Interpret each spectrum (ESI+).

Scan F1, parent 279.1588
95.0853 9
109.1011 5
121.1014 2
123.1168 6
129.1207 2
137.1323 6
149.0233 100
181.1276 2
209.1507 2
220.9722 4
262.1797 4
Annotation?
[M+H]+ of C16H22O4; a weak lead is Dibutyl phthalate, CCCCOC(=O)c1ccccc1C(=O)OCCCC or something close to it. Class: Benzene and substituted derivatives. Retention time: 10.6 min.
Structure candidates for C16H22O4 [M+H]+, most likely first: Dibutyl phthalate, CCCCOC(=O)c1ccccc1C(=O)OCCCC, p=0.51; Diisobutyl phthalate, CC(C)COC(=O)c1ccccc1C(=O)OCC(C)C, p=0.07; MEHP, CCCCC(CC)COC(=O)c1ccccc1C(=O)O, p=0.05; something else, p=0.37
Peak formulas, by exact mass: 95.0853 C7H11+; 109.1011 C8H13+; 123.1168 C9H15+; 137.1323 C10H17+; 149.0233 C8H5O3+

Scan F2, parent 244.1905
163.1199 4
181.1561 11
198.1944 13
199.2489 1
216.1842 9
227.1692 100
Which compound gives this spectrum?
Tentative composition C13H26NO3+. A better scan would help confirm this. Some main peaks are unassigned, so the spectrum may be mixed. Retention time: 10.5 min.

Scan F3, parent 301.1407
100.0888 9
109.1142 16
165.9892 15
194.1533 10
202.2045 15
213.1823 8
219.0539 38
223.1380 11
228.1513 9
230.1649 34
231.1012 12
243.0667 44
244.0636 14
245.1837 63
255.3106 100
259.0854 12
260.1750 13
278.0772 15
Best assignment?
Tentative composition C16H22NaO4+. A better scan would help confirm this. Some main peaks are unassigned, so the spectrum may be mixed. Retention time: 10.0 min.

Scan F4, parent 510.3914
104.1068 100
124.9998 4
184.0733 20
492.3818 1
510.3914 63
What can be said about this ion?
Probably LPC O-18:0, C26H56NO6P, as [M+H]+. Retention time: 10.1 min.
Peak formulas, by exact mass: 104.1068 C5H14NO+; 184.0733 C5H15NO4P+; 510.3914 C26H57NO6P+ precursor

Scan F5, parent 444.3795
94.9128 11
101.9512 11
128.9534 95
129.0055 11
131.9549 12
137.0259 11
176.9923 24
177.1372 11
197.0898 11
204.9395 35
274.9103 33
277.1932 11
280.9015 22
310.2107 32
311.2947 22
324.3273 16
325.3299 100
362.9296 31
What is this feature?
Reads as siloxane background ion. A better scan would help confirm this. Retention time: 10.3 min.

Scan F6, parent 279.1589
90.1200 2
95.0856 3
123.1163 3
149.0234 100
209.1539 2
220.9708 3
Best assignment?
[M+H]+ of C16H22O4; a weak lead is Dibutyl phthalate, CCCCOC(=O)c1ccccc1C(=O)OCCCC or something close to it. Retention time: 10.2 min.
Structure candidates for C16H22O4 [M+H]+, most likely first: Dibutyl phthalate, CCCCOC(=O)c1ccccc1C(=O)OCCCC, p=0.52; Diisobutyl phthalate, CC(C)COC(=O)c1ccccc1C(=O)OCC(C)C, p=0.07; MEHP, CCCCC(CC)COC(=O)c1ccccc1C(=O)O, p=0.05; something else, p=0.36
Peak formulas, by exact mass: 149.0234 C8H5O3+

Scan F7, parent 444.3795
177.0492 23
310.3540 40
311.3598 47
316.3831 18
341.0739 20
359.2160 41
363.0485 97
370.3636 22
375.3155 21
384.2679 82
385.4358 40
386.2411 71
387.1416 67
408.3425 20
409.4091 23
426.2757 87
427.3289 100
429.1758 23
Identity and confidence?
Reads as siloxane background ion. A better scan would help confirm this. Retention time: 10.3 min.

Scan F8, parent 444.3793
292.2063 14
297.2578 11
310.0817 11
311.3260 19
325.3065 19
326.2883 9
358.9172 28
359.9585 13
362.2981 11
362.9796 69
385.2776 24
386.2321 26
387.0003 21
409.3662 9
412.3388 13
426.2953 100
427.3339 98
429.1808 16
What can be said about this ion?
Reads as siloxane background ion. A better scan would help confirm this. Retention time: 10.1 min.

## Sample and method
Organism: Homo sapiens
MS platform: LTQ Velos ETD
Material: blood plasma
Method: LC-MS/MS lipidomics positive mode
Clinical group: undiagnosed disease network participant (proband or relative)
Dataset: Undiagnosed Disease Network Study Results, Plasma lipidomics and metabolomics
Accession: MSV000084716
